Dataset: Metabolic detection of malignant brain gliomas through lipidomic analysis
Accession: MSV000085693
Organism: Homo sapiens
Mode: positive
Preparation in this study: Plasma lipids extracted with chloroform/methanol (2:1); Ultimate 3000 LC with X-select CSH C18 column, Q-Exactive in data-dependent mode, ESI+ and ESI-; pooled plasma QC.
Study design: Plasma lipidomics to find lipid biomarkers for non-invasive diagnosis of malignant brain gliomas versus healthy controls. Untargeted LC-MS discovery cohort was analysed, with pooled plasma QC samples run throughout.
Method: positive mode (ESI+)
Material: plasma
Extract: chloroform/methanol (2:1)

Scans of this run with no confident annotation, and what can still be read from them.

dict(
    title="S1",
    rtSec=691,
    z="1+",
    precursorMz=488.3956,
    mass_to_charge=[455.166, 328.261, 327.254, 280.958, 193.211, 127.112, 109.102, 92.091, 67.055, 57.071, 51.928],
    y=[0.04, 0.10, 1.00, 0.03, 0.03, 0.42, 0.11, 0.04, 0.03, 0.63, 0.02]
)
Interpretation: Ion formula probably C27H54NO6+.

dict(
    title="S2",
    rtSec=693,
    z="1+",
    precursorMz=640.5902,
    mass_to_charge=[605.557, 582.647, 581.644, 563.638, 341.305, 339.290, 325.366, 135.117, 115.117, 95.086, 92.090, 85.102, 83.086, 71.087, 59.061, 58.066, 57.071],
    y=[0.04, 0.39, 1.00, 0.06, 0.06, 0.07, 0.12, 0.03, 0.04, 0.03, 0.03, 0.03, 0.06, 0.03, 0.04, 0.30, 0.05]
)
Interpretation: Ion formula probably C39H78NO5+. A better scan would help confirm this. Some main peaks are unassigned, so the spectrum may be mixed.

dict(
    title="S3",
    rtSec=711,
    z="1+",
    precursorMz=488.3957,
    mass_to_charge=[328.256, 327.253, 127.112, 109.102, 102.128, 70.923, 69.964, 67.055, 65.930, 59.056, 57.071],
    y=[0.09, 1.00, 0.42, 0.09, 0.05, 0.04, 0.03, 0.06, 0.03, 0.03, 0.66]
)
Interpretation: Fragments: 327.253 C19H35O4+, 127.112 C8H15O+, 109.102 C8H13+, 57.071 C4H9+. Ion formula probably C27H54NO6+.

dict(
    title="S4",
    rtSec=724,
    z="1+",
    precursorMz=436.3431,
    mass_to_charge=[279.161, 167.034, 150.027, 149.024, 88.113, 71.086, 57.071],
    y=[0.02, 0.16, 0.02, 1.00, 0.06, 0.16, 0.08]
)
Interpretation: Ion C26H46NO4+, likely [M+NH4]+ of C26H42O4; structure open. Likely class: Benzene and substituted derivatives. Confidence 0.92.
Structure candidates for C26H42O4 [M+NH4]+, most likely first: Dinonyl phthalate, CCCCCCCCCOC(=O)c1ccccc1C(=O)OCCCCCCCCC: 11% | Octyl decyl phthalate, CCCCCCCCCCOC(=O)c1ccccc1C(=O)OCCCCCCCC: 5% | 1-O-heptyl 2-O-undecyl benzene-1,2-dicarboxylate, CCCCCCCCCCCOC(=O)c1ccccc1C(=O)OCCCCCCC: 4% | bis(2-ethylheptyl) benzene-1,2-dicarboxylate, CCCCCC(CC)COC(=O)c1ccccc1C(=O)OCC(CC)CCCCC: 3% | not listed: 77%

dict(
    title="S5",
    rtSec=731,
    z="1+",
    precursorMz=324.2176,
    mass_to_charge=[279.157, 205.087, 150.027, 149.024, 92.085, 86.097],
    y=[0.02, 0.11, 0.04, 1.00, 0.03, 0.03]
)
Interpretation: [M+NH4]+ of C18H26O4; a weak lead is 2-O-(3-methylbutyl) 1-O-pentyl benzene-1,2-dicarboxylate, CCCCCOC(=O)c1ccccc1C(=O)OCCC(C)C or something close to it. Confidence 0.51.

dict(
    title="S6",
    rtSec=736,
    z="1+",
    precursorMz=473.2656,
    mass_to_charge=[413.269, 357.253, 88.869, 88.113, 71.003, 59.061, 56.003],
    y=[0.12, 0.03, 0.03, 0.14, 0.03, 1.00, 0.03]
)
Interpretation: Small ions: 88.113 C5H14N+, 59.061 C2H7N2+. Candidate ion formulas, none certain: C26H37N2O6+, score 0.52. The first would be C26H36N2O6 as [M+H]+. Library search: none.

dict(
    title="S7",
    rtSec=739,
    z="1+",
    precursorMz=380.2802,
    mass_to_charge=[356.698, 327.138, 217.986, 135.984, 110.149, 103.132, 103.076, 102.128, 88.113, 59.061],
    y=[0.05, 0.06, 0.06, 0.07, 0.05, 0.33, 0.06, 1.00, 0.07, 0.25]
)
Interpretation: Assigned ions: 103.076 C5H11O2+, 102.128 C6H16N+, 88.113 C5H14N+. Ion formula probably C22H38NO4+. Confidence 0.81.

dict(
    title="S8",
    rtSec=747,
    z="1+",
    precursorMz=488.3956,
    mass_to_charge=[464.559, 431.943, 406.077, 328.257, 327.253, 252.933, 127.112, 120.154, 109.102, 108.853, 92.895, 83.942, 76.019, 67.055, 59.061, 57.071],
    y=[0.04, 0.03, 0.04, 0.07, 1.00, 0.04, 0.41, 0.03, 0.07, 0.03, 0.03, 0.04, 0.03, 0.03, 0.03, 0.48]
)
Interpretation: Peaks explained: 327.253 C19H35O4+, 127.112 C8H15O+, 109.102 C8H13+, 57.071 C4H9+. Ion formula probably C27H54NO6+.

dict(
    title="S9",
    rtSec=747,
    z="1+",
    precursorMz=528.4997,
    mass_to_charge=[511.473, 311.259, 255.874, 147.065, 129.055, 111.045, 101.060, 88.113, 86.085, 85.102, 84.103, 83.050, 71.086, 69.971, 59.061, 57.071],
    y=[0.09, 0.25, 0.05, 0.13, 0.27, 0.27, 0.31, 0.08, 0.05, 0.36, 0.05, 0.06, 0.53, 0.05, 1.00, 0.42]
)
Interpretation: Fragments: 101.060 C5H9O2+, 85.102 C6H13+, 71.086 C5H11+, 57.071 C4H9+. Ion C32H66NO4+, likely [M+NH4]+ of C32H62O4; structure open. Confidence 0.91.
Structure candidates for C32H62O4 [M+NH4]+, most likely first: bis(11-methyldodecyl) hexanedioate, CC(C)CCCCCCCCCCOC(=O)CCCCC(=O)OCCCCCCCCCCC(C)C: 16% | ditridecyl hexanedioate, CCCCCCCCCCCCCOC(=O)CCCCC(=O)OCCCCCCCCCCCCC: 12% | not listed: 72%

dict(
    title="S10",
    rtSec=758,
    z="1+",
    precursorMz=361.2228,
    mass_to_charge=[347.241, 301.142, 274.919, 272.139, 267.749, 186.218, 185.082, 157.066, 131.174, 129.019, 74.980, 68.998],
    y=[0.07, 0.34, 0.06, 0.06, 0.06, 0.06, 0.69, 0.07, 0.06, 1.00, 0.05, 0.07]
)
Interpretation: Fragments: 185.082 C9H13O4+, 129.019 C5H5O4+. Likely Tributyl citrate, CCCCOC(=O)CC(O)(CC(=O)OCCCC)C(=O)OCCCC (C18H32O7, [M+H]+). Confidence 0.85.
Structure candidates for C18H32O7 [M+H]+, most likely first: Tributyl citrate, CCCCOC(=O)CC(O)(CC(=O)OCCCC)C(=O)OCCCC: 85% | tris(2-methylpropyl) 2-hydroxypropane-1,2,3-tricarboxylate, CC(C)COC(=O)CC(O)(CC(=O)OCC(C)C)C(=O)OCC(C)C: 4% | not listed: 11%

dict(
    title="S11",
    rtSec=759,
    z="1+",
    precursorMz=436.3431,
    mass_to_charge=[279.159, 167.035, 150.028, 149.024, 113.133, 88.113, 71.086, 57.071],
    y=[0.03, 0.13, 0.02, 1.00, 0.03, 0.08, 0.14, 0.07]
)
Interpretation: Ion C26H46NO4+, likely [M+NH4]+ of C26H42O4; structure open. Likely class: Benzene and substituted derivatives. Confidence 0.92.
Structure candidates for C26H42O4 [M+NH4]+, most likely first: Dinonyl phthalate, CCCCCCCCCOC(=O)c1ccccc1C(=O)OCCCCCCCCC: 11% | Octyl decyl phthalate, CCCCCCCCCCOC(=O)c1ccccc1C(=O)OCCCCCCCC: 5% | 1-O-heptyl 2-O-undecyl benzene-1,2-dicarboxylate, CCCCCCCCCCCOC(=O)c1ccccc1C(=O)OCCCCCCC: 4% | bis(2-ethylheptyl) benzene-1,2-dicarboxylate, CCCCCC(CC)COC(=O)c1ccccc1C(=O)OCC(CC)CCCCC: 3% | not listed: 77%

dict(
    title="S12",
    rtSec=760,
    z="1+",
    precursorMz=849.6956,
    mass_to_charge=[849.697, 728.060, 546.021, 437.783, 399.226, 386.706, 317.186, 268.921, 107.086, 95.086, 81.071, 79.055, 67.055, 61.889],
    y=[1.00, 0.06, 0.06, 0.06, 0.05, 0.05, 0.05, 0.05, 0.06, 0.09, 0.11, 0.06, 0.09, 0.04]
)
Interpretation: Ion formula probably C53H94NaO6+.

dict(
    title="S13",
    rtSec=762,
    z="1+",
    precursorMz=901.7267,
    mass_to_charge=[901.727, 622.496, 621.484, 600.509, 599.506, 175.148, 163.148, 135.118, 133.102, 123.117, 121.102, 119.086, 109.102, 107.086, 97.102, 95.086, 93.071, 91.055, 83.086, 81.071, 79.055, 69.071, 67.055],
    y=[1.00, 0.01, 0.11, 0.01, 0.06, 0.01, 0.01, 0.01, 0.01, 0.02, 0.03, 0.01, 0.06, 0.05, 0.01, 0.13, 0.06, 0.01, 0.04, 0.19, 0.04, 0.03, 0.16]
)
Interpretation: Fragment formulas: 599.506 C39H67O4+, 109.102 C8H13+, 95.086 C7H11+, 93.071 C7H9+, 81.071 C6H9+, 67.055 C5H7+. Ion formula probably C57H98NaO6+.

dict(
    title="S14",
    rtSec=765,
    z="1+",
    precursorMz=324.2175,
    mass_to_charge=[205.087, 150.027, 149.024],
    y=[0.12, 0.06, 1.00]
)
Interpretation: [M+NH4]+ of C18H26O4; a weak lead is 2-O-(3-methylbutyl) 1-O-pentyl benzene-1,2-dicarboxylate, CCCCCOC(=O)c1ccccc1C(=O)OCCC(C)C or something close to it. Confidence 0.51.

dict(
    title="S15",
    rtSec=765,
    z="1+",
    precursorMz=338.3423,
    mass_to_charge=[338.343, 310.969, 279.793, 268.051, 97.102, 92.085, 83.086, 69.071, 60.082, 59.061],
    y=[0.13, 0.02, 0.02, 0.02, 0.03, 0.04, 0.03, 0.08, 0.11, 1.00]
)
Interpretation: Ion formula probably C22H44NO+. Possibly formed in the source. Some main peaks are unassigned, so the spectrum may be mixed.

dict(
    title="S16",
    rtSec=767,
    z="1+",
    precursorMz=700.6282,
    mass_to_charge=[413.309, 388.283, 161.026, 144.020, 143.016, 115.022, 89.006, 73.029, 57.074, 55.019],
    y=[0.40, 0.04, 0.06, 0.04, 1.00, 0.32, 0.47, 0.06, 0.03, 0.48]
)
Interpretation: Ion formula probably C42H86NO4S+. Confidence 0.58.
Structure candidates for C42H82O4S [M+NH4]+, most likely first: CC(C)CCCCCCCCCCCCCCCOC(=O)CCSCCC(=O)OCCCCCCCCCCCCCCCC(C)C: 20% | octadecyl 3-(3-octadecoxy-3-oxopropyl)sulfanylpropanoate, CCCCCCCCCCCCCCCCCCOC(=O)CCSCCC(=O)OCCCCCCCCCCCCCCCCCC: 11% | CCCCCCCCC(CCCCCCCC)COC(=O)CCSCCC(=O)OCC(CCCCCCCC)CCCCCCCC: 7% | not listed: 62%

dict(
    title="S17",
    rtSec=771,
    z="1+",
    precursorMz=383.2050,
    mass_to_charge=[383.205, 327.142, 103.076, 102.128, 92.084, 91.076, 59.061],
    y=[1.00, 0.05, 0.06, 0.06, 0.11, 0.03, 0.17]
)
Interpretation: Composition C18H32NaO7+; not identified further. Another ion of the same compound would help confirm this.

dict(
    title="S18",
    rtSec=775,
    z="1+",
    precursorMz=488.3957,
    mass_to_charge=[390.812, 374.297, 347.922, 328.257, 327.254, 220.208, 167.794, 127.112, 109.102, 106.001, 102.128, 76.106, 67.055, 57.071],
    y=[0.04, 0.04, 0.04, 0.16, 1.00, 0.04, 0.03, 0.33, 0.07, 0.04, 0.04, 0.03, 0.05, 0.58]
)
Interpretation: Ion formula probably C27H54NO6+.

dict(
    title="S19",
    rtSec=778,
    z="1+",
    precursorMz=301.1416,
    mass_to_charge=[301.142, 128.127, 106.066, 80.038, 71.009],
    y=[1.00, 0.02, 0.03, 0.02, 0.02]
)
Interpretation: Ion formula probably C14H17N6O2+. Confidence 0.51.
